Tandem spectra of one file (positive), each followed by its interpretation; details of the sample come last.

{"spectrum": "F1", "prec_mz": 320.2559, "charge_state": "1+", "mz_values": [138.1278, 145.1011, 159.1166, 177.1274, 179.1431, 184.1333, 187.1118, 194.1539, 201.1273, 243.2111, 267.2106, 275.2375, 285.2213, 286.2249, 302.2459, 303.2321, 303.2490, 304.2358], "intensity_values": [12, 6, 13, 20, 9, 30, 6, 5, 5, 5, 7, 9, 38, 8, 58, 100, 15, 20], "label": ["", "C11H13+", "C12H15+", "C12H17O+", "C12H19O+", "C10H18NO2+", "", "C12H20NO+", "", "C18H27+ (loss of C2H7NO2)", "C20H27+ (loss of 2 H2O + NH3)", "C19H31O+ (loss of CH3NO)", "C20H29O+ (loss of H2O + NH3)", "", "", "C20H31O2+ (loss of NH3)", "", ""]}
Annotation: Best ion formula, uncertain: C20H34NO2+. Estimated probability 0.80. Observed at 477 s.

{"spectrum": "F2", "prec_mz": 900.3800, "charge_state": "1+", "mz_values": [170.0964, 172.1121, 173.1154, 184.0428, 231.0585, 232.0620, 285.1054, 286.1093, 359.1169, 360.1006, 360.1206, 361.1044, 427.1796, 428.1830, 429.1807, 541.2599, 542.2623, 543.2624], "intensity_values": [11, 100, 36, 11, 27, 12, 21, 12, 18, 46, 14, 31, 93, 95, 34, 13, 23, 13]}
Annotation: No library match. No formula scored well. Low-mass fragments fit 172.1121 C12H14N+, 170.0964 C12H12N+. Observed at 486 s.

{"spectrum": "F3", "prec_mz": 752.5156, "charge_state": "1+", "mz_values": [57.0699, 81.9367, 87.0437, 89.0595, 114.0216, 117.0911, 121.0647, 133.0859, 135.0417, 147.0804, 149.0963, 163.1116, 165.0911, 177.1125, 233.1899, 277.2162, 341.3521, 374.7415], "intensity_values": [16, 5, 23, 100, 5, 7, 33, 53, 5, 29, 12, 7, 23, 7, 85, 48, 6, 5], "label": ["C4H9+ from *C(C)(C)C", "", "C4H7O2+", "C4H9O2+ from *CCOCCO", "", "C6H13O2+", "C8H9O+", "C6H13O3+ from *CCOCCOCCO", "", "C10H11O+", "C10H13O+", "C11H15O+", "C10H13O2+", "C8H17O4+ from *CCOCCOCCOCCO", "C16H25O+ from *CCOc1ccc(C(C)(C)CC(C)(C)C)cc1", "C18H29O2+ from *CCOCCOc1ccc(C(C)(C)CC(C)(C)C)cc1", "", ""]}
Annotation: Likely CC(C)(C)CC(C)(C)c1ccc(OCCOCCOCCOCCOCCOCCOCCOCCOCCOCCOCCOCCO)cc1 (C38H70O13, [M+NH4]+). Class: Benzene and substituted derivatives. Estimated probability 0.72. Observed at 487 s.
Structure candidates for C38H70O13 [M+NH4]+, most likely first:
- CC(C)(C)CC(C)(C)c1ccc(OCCOCCOCCOCCOCCOCCOCCOCCOCCOCCOCCOCCO)cc1 0.72
- CCCCCCCCc1ccc(OCCOCCOCCOCCOCCOCCOCCOCCOCCOCCOCCOCCO)cc1 0.04
- something else 0.24

{"spectrum": "F4", "prec_mz": 708.4889, "charge_state": "1+", "mz_values": [194.8635, 195.2211, 215.0628, 233.0375, 233.1902, 267.1380, 277.2163, 321.2425, 323.8461, 340.6544, 353.2166, 358.8419, 579.3367, 619.8344, 647.4351, 656.1556, 680.2070, 691.4622], "intensity_values": [3, 3, 2, 3, 3, 2, 15, 8, 2, 3, 4, 3, 11, 4, 4, 3, 4, 100], "label": ["", "", "", "", "", "", "C18H29O2+", "C20H33O3+", "", "", "", "", "C28H51O12+", "", "C34H63O11+ (loss of C2H7NO)", "", "", "C36H67O12+ (loss of NH3)"]}
Annotation: Best ion formula, uncertain: C36H70NO12+. The call may need more than this one scan. Estimated probability 0.72. Observed at 489 s.
Structure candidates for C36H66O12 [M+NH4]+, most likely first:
- Octoxynol-11, CC(C)(C)CC(C)(C)c1ccc(OCCOCCOCCOCCOCCOCCOCCOCCOCCOCCOCCO)cc1 0.21
- CCCCCCCCc1ccc(OCCOCCOCCOCCOCCOCCOCCOCCOCCOCCOCCO)cc1 0.18
- something else 0.61

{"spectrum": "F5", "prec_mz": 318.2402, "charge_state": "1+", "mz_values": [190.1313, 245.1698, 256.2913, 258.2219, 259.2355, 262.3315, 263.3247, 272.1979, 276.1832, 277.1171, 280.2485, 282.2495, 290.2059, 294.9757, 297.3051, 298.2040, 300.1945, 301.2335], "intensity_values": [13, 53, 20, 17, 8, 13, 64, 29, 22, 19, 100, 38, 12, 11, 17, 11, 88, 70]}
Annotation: Ion formula C18H33NNaO2+; adduct and structure open. Another ion of the same compound would help confirm this. Observed at 491 s.

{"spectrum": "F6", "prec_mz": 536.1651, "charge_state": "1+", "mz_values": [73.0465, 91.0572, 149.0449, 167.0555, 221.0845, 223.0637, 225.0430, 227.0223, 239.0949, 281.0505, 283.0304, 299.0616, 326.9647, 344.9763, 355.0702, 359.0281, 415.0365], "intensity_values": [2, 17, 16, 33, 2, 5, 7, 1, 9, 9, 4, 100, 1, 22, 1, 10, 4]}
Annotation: Reads as siloxane background ion. Estimated probability 0.95. Observed at 505 s.

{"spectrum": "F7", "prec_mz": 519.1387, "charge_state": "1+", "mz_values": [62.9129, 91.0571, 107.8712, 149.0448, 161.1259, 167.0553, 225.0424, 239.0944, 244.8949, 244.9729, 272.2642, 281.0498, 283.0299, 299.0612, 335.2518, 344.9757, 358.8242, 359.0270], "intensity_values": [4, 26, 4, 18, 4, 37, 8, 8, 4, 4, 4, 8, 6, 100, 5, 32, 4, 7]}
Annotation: Reads as siloxane background ion. Estimated probability 0.95. Observed at 510 s.

{"spectrum": "F8", "prec_mz": 254.2478, "charge_state": "1+", "mz_values": [69.0697, 81.0697, 83.0853, 95.0854, 97.0646, 97.1010, 100.0755, 109.1011, 111.0804, 111.1167, 114.0913, 121.1011, 128.1070, 135.1169, 149.1325, 219.2107, 237.2213, 254.2478], "intensity_values": [54, 34, 89, 39, 27, 83, 41, 30, 33, 36, 53, 39, 32, 52, 42, 72, 43, 100], "label": ["C5H9+", "C6H9+", "C6H11+", "C7H11+", "C6H9O+", "C7H13+", "C5H10NO+", "C8H13+", "C7H11O+", "C8H15+", "C6H12NO+", "C9H13+", "C7H14NO+", "C10H15+", "", "C16H27+ (loss of H2O + NH3)", "C16H29O+ (loss of NH3)", "precursor"]}
Annotation: Likely formula C16H31NO ([M+H]+, ion C16H32NO+). Class: Fatty Acyls. Estimated probability 0.75. Observed at 513 s.

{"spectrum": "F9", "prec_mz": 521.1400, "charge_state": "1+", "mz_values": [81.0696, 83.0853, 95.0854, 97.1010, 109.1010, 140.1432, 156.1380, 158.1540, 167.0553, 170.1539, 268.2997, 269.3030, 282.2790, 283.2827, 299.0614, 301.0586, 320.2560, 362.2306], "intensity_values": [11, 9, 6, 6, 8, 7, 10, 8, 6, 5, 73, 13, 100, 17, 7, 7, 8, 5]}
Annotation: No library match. No formula scored well. Low-mass fragments fit 170.1539 C10H20NO+, 158.1540 C9H20NO+, 156.1380 C9H18NO+, 140.1432 C9H18N+, 109.1010 C8H13+, 97.1010 C7H13+, 95.0854 C7H11+, 83.0853 C6H11+, 81.0696 C6H9+. Observed at 514 s.

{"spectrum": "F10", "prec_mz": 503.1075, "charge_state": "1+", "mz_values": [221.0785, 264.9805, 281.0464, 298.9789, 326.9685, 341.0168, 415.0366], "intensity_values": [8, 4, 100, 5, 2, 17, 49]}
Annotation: Reads as siloxane background ion. Estimated probability 0.95. Observed at 521 s.

{"spectrum": "F11", "prec_mz": 412.3784, "charge_state": "1+", "mz_values": [156.1383, 157.1416, 394.3678, 395.3712], "intensity_values": [69, 5, 100, 43], "label": ["C9H18NO+", "", "C25H48NO2+ (loss of H2O)", ""]}
Annotation: Likely formula C25H49NO3 ([M+H]+, ion C25H50NO3+). Estimated probability 0.99. Observed at 553 s.

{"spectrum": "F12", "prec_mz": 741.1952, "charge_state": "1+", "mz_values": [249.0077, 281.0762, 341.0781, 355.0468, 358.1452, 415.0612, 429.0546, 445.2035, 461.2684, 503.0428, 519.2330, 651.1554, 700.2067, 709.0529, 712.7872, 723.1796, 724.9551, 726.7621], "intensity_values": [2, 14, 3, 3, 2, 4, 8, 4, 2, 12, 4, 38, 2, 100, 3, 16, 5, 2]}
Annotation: Reads as siloxane background ion. This scan alone may not settle the call. Estimated probability 0.93. Observed at 564 s.

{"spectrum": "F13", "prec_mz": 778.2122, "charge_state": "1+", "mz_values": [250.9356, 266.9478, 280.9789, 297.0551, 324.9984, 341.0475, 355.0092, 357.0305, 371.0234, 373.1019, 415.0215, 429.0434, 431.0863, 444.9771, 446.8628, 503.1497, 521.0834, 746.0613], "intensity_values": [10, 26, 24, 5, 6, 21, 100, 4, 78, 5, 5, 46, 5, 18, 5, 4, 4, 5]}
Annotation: Reads as siloxane background ion. This scan alone may not settle the call. Estimated probability 0.93. Observed at 572 s.

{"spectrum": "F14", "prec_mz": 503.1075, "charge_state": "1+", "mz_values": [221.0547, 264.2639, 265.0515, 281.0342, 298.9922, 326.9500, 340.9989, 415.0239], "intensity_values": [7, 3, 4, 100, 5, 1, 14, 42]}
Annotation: Reads as siloxane background ion. This scan alone may not settle the call. Estimated probability 0.93. Observed at 574 s.

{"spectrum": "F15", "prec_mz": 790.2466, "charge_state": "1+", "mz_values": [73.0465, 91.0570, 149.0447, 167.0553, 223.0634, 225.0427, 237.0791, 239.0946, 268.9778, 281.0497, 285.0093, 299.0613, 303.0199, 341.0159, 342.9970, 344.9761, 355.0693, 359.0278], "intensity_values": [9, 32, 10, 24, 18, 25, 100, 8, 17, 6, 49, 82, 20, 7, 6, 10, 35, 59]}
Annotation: Reads as siloxane background ion. Estimated probability 0.95. Observed at 576 s.

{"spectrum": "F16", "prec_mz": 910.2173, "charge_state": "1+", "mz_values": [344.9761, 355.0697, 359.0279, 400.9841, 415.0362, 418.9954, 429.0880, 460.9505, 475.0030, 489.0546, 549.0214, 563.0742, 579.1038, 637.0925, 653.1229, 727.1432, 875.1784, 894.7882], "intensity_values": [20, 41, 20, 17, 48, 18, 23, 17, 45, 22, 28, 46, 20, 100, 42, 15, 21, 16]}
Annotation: Reads as siloxane background ion. This scan alone may not settle the call. Estimated probability 0.93. Observed at 579 s.

{"spectrum": "F17", "prec_mz": 338.3416, "charge_state": "1+", "mz_values": [69.0697, 71.0853, 81.0697, 83.0853, 95.0854, 97.0646, 97.1010, 100.0755, 109.1011, 111.0803, 111.1167, 114.0912, 121.1011, 128.1070, 135.1169, 149.1326, 303.3046, 338.3416], "intensity_values": [61, 33, 42, 86, 59, 28, 100, 41, 42, 34, 51, 51, 45, 33, 55, 41, 38, 50], "label": ["C5H9+", "C5H11+", "C6H9+", "C6H11+", "C7H11+", "C6H9O+", "C7H13+", "C5H10NO+", "C8H13+", "C7H11O+", "C8H15+", "C6H12NO+", "C9H13+", "C7H14NO+", "C10H15+", "C11H17+", "C22H39+ (loss of H2O + NH3)", "precursor"]}
Annotation: Likely formula C22H43NO ([M+H]+, ion C22H44NO+). Class: Fatty Acyls. Estimated probability 0.96. Observed at 598 s.

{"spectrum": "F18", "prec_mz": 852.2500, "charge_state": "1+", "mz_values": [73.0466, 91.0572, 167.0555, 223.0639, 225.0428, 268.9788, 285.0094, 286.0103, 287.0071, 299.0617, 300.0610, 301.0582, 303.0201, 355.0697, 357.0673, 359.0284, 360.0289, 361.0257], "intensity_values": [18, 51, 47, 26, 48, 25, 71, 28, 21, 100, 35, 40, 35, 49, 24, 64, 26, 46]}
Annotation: Reads as siloxane background ion. Estimated probability 0.95. Observed at 609 s.

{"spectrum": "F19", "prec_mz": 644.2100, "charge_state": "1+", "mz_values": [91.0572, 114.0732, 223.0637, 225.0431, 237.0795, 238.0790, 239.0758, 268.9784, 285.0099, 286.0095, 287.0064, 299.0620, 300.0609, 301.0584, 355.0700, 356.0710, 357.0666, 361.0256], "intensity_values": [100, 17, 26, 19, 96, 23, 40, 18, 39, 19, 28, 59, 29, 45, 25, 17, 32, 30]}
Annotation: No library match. No formula scored well. Observed at 613 s.

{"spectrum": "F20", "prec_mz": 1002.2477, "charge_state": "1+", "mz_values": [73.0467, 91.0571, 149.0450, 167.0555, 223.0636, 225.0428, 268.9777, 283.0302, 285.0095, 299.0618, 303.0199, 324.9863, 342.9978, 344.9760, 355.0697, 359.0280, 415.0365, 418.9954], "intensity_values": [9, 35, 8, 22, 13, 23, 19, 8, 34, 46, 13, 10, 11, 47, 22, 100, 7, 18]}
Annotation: Reads as siloxane background ion. Estimated probability 0.95. Observed at 621 s.

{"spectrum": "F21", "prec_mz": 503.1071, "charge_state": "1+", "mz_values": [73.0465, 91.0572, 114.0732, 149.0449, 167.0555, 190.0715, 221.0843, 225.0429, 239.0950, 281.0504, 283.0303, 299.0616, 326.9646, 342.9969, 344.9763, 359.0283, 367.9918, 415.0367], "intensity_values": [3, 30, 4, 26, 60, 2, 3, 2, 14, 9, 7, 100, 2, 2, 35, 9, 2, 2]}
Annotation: Reads as siloxane background ion. Estimated probability 0.95. Observed at 629 s.

{"spectrum": "F22", "prec_mz": 781.1800, "charge_state": "1+", "mz_values": [281.0948, 282.0072, 283.0716, 283.9851, 357.0798, 358.0936, 373.1240, 374.0814, 431.0333, 432.0346, 505.1447, 506.0838, 507.1603, 508.0754, 559.1639, 746.1060, 763.0979, 765.0623], "intensity_values": [39, 45, 62, 50, 43, 58, 42, 52, 41, 61, 43, 84, 82, 59, 88, 63, 100, 56], "label": ["C21H13O+", "", "C18H12NaO2+", "", "C13H18NaO10+", "", "", "C13H19NaO11+•", "", "", "C26H26NaO9+", "", "C26H28NaO9+", "", "", "", "", ""]}
Annotation: Best ion formula, uncertain: C32H38NaO21+. Estimated probability 0.58. Observed at 633 s.

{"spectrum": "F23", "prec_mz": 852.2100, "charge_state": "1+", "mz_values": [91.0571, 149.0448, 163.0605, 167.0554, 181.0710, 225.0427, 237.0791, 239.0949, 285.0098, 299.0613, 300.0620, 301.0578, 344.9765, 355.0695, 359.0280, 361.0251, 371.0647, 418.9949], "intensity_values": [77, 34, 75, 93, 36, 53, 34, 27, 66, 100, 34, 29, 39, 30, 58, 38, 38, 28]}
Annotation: Reads as siloxane background ion. Estimated probability 0.95. Observed at 636 s.

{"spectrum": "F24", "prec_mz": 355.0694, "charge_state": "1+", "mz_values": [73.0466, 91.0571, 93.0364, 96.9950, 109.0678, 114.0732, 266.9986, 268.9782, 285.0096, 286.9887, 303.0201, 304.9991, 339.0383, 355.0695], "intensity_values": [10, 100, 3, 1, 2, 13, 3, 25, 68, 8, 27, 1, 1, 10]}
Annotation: Reads as siloxane background ion. Estimated probability 0.95. Observed at 637 s.

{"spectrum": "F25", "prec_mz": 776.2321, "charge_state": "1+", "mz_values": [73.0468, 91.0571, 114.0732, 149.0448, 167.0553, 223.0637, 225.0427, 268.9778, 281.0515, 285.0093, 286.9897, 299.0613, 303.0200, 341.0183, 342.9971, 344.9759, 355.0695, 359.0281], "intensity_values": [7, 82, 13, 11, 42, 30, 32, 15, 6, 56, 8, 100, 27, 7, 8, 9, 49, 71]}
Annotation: Reads as siloxane background ion. Estimated probability 0.95. Observed at 638 s.

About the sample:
Source: Cyanobacteria
MS platform: LTQ Orbitrap Elite
Preparation in this study: LTQ Orbitrap Elite, high-resolution Orbitrap readout; targeted and DDA MS2 and MS3 with HCD and CID fragmentation.
Method: MS2 CID and HCD
Run type: standard
Material: toronamide
Project: Toronamide high-resolution MS2 and MS3
